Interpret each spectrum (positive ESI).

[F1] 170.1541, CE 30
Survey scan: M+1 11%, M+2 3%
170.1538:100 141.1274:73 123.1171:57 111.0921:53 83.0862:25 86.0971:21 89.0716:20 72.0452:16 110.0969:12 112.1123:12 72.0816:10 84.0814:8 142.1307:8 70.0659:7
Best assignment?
Fragments: 141.1274 C9H17O+, 123.1171 C9H15+, 110.0969 C7H12N+, 86.0971 C5H12N+, 83.0862 C6H11+, 72.0452 C3H6NO+. Likely formula C10H19NO ([M+H]+, ion C10H20NO+). Eluted at 0.6 min.

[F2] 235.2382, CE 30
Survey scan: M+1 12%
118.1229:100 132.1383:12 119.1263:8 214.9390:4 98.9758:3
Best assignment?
Possibly a dimer of the ion at 118.1229. Small ions: 132.1383 C7H18NO+, 118.1229 C6H16NO+. Eluted at 0.6 min.

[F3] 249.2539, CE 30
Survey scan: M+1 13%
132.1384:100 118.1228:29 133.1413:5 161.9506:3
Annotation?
Small ions: 132.1384 C7H18NO+, 118.1228 C6H16NO+. Eluted at 0.7 min.

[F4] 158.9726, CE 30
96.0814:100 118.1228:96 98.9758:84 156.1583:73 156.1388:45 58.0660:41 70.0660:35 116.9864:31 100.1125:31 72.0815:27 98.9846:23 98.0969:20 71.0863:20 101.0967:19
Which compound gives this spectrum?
Unassigned. The spectrum may be mixed. Eluted at 0.7 min.

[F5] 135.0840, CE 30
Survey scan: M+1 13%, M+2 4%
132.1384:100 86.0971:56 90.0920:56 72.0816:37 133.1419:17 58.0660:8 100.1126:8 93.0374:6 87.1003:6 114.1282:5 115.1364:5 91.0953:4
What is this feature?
No annotation. Eluted at 0.7 min.

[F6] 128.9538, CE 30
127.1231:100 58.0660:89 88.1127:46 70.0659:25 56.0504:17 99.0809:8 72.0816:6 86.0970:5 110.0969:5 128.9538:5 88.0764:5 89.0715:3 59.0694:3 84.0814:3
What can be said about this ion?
Not annotated. Eluted at 0.7 min.

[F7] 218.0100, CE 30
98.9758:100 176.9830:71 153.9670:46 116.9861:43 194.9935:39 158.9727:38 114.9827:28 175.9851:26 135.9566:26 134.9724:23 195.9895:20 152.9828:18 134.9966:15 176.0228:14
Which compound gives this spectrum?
Reads as inorganic or metal-containing ion. The spectrum may be mixed. Eluted at 0.7 min.

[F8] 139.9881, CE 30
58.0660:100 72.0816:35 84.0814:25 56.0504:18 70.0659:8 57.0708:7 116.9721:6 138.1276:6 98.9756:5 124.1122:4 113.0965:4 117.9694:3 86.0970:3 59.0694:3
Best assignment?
No confident match or formula. The spectrum may be mixed. Eluted at 0.7 min.

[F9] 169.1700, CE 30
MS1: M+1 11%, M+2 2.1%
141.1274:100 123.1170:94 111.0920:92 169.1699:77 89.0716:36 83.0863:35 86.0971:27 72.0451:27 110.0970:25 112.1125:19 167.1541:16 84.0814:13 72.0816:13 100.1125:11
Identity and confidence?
Losses from the precursor: C3H9N to 110.0970. Fragments: 123.1170 C9H15+, 112.1125 C7H14N+, 111.0920 C6H11N2+, 110.0970 C7H12N+, 86.0971 C5H12N+, 83.0863 C6H11+. Ion formula probably C10H21N2+. Eluted at 0.7 min.

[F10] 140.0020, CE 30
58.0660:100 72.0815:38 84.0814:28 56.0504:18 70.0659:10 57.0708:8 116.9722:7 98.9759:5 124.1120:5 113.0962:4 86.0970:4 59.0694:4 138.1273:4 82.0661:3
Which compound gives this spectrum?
Unassigned. The spectrum may be mixed. Eluted at 0.7 min.

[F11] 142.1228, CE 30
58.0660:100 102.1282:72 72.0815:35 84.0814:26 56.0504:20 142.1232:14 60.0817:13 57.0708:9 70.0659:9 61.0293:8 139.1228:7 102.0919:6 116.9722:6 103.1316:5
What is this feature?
Fragments: 72.0815 C4H10N+, 58.0660 C3H8N+. Likely formula C8H15NO ([M+H]+, ion C8H16NO+). The spectrum may be mixed. Eluted at 0.7 min.

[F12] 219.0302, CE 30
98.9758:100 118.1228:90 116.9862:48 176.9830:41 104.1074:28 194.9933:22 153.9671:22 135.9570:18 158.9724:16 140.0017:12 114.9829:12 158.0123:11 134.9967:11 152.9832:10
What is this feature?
Losses from the precursor: C3H6 to 176.9830. The spectrum may be mixed. Eluted at 0.7 min.

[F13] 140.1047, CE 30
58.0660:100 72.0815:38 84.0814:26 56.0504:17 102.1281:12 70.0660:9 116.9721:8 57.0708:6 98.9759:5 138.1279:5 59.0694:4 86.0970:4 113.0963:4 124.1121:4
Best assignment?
Fragments: 84.0814 C5H10N+, 72.0815 C4H10N+, 58.0660 C3H8N+. Ion formula probably C6H15NNaO+. The spectrum may be mixed. Eluted at 0.7 min.
Chance of each structure for C6H15NO [M+Na]+: N,N-Diethylethanolamine, CCN(CC)CCO, p=0.10; not listed, p=0.90

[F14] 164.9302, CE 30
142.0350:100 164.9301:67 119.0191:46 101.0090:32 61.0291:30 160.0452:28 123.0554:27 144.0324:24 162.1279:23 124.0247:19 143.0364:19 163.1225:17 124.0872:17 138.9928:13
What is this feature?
No confident match or formula. The spectrum may be mixed. Eluted at 0.7 min.

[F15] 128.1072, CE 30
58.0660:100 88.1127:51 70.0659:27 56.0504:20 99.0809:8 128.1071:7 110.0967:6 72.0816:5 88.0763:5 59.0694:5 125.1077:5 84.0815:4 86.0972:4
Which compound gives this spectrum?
Fragments: 70.0659 C4H8N+, 58.0660 C3H8N+, 56.0504 C3H6N+. Likely formula C7H13NO ([M+H]+, ion C7H14NO+). The spectrum may be mixed. Eluted at 0.7 min.

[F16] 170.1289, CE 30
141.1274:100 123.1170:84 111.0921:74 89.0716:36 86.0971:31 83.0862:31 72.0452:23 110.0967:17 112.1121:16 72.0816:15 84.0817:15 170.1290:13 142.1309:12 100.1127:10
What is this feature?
Fragments: 111.0921 C6H11N2+, 110.0967 C7H12N+, 89.0716 C3H9N2O+, 86.0971 C5H12N+, 83.0862 C6H11+, 72.0452 C3H6NO+. Ion formula probably C8H16N3O+. The spectrum may be mixed. Eluted at 0.7 min.

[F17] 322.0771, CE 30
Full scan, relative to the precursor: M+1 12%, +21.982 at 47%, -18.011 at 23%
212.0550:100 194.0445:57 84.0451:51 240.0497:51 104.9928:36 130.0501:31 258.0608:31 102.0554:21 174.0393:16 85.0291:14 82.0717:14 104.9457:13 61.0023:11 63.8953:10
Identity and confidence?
Ion formula C11H16NO10+; adduct and structure open. This scan alone may not settle the call. Eluted at 0.8 min.

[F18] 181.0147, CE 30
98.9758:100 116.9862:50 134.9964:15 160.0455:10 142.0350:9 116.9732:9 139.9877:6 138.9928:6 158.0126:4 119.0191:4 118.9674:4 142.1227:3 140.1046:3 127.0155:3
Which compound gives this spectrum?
Probably not a sample metabolite as such: calcium adduct ion, CaC5H10O3Na+. The spectrum may be mixed. Eluted at 0.8 min.

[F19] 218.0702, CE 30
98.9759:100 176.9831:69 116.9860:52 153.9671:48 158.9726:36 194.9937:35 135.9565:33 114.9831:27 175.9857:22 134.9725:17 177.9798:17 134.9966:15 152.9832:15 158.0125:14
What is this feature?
No annotation. The spectrum may be mixed. Eluted at 0.8 min.

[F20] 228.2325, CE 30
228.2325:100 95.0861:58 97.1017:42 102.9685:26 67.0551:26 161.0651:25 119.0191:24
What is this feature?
Assigned ions: 97.1017 C7H13+, 95.0861 C7H11+, 67.0551 C5H7+. Ion formula probably C14H30NO+. The spectrum may be mixed. Eluted at 0.8 min.

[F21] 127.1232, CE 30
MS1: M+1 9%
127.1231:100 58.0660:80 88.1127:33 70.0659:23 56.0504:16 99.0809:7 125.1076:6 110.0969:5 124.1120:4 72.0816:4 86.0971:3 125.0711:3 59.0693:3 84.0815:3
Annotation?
Fragments: 110.0969 C7H12N+, 88.1127 C5H14N+, 72.0816 C4H10N+, 70.0659 C4H8N+, 58.0660 C3H8N+, 56.0504 C3H6N+. Likely formula C7H14N2 ([M+H]+, ion C7H15N2+). Eluted at 0.8 min.

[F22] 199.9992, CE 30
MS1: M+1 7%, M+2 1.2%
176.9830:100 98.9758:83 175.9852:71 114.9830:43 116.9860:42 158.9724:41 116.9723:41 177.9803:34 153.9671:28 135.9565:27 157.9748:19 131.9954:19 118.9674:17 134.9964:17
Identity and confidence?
Reads as inorganic or metal-containing ion. Eluted at 0.8 min.

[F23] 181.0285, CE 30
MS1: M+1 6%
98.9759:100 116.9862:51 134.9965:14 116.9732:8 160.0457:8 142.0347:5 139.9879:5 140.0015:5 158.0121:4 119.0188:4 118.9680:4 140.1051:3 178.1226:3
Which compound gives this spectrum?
Probably not a sample metabolite as such: calcium adduct ion, CaC6H9N2O2+. Eluted at 0.8 min.

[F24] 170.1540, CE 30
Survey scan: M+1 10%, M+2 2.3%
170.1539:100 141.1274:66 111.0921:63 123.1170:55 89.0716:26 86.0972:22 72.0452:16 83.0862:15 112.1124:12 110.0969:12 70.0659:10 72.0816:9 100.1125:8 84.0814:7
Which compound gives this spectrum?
Main product ions: 141.1274 C9H17O+, 123.1170 C9H15+. Likely formula C10H19NO ([M+H]+, ion C10H20NO+). Eluted at 0.8 min.

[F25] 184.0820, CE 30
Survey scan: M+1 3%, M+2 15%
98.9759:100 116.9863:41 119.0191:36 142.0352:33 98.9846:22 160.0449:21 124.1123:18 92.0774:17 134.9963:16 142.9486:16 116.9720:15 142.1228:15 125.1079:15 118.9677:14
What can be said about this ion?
Losses from the precursor: C3H6 to 142.0352. Eluted at 0.9 min.

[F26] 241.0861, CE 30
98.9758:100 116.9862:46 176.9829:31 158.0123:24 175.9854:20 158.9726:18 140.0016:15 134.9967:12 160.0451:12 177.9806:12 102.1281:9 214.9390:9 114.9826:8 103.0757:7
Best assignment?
Small ions: 103.0757 C5H11O2+, 102.1281 C6H16N+. The spectrum may be mixed. Eluted at 0.9 min.

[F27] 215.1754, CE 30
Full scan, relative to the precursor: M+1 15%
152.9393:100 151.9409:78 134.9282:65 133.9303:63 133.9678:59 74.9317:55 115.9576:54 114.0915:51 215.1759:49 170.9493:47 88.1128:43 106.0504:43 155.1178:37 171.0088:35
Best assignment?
Ion formula probably C11H23N2O2+. The call may need more than this one scan. Some main peaks are unassigned, so the spectrum may be mixed. Eluted at 0.9 min.

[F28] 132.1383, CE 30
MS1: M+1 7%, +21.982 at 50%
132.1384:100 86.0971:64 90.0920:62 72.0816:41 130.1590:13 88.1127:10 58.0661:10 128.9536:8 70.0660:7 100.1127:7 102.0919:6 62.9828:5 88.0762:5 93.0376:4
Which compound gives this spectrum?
Losses from the precursor: CH4O to 100.1127, C3H6 to 90.0920, C2H6O to 86.0971. Main product ions: 90.0920 C4H12NO+, 86.0971 C5H12N+. Likely formula C7H17NO ([M+H]+, ion C7H18NO+). Eluted at 1.2 min.
Chance of each structure for C7H17NO [M+H]+: N-methyl-N-propylpropan-1-amine oxide, CCC[N+](C)([O-])CCC (in silico), p=0.13; not listed, p=0.87

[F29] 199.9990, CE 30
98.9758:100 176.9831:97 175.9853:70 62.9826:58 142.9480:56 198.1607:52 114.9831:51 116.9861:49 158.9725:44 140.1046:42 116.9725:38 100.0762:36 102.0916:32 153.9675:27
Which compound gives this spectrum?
Reads as inorganic or metal-containing ion. The spectrum may be mixed. Eluted at 1.2 min.

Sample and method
Species: Homo sapiens
Instrument: Thermo Q Exactive Orbitrap
Material: cultured cells
Strain: mobilized peripheral blood CD34+ cells
This injection: group: mPB-CD34+; chromatography: Reversed phase; ACQUITY UPLC HSS T3 (150 x 2.1mm,1.8um)
Data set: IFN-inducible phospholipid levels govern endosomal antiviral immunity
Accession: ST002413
